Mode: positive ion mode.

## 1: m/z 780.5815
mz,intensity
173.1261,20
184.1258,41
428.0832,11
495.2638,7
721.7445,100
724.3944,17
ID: Tentative composition C45H81NO7P+. The selected precursor is its M+2 isotope peak. It comes off at 56.9 min.

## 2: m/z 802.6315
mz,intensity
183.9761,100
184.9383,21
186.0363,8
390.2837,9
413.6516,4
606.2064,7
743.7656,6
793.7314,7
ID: Tentative composition C45H89NO8P+. This scan alone may not settle the call. It comes off at 57.5 min.

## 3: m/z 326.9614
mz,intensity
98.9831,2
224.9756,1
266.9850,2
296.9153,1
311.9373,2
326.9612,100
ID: Likely inorganic or metal-containing ion. It comes off at 55.9 min.

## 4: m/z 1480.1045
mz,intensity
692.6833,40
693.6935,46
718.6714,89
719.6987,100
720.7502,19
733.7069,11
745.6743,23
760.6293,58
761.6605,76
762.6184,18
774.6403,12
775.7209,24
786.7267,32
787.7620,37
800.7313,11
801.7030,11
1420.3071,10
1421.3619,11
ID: Tentative composition C84H157N2O14P2+. Another ion of the same compound would help confirm this. Some main peaks are unassigned, so the spectrum may be mixed. It comes off at 56.6 min.

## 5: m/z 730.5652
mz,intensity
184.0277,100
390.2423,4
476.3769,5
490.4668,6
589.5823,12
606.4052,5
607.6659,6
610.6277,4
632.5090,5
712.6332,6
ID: Tentative composition C41H79NO7P+. The selected precursor is its M+2 isotope peak. It comes off at 56.6 min.

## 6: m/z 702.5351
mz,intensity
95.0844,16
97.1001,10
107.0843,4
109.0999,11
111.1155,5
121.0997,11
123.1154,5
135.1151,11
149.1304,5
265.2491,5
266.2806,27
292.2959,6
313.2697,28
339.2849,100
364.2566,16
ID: Tentative composition C35H76NO12+. This spectrum alone may not be enough to confirm it. Some main peaks are unassigned, so the spectrum may be mixed. It comes off at 57.8 min.

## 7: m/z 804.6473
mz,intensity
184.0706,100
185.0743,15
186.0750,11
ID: Composition C45H91NO8P+; not identified further. It comes off at 57.8 min.

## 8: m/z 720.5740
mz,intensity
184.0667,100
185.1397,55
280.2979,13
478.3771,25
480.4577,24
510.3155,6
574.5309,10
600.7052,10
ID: Tentative composition C43H78NO7+. This scan alone may not settle the call. It comes off at 57.3 min.

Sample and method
Source: Homo sapiens
Acquired on: LTQ Orbitrap Velos
This injection: material: cultured lung cells, lipid extract; time: 48 h; strain: Calu-3; extract: MPLEx chloroform/methanol, organic phase (lipids); treatment: mock infection; method: lipidomics LC-MS/MS, positive mode, C18 column, LTQ Orbitrap Velos
Dataset: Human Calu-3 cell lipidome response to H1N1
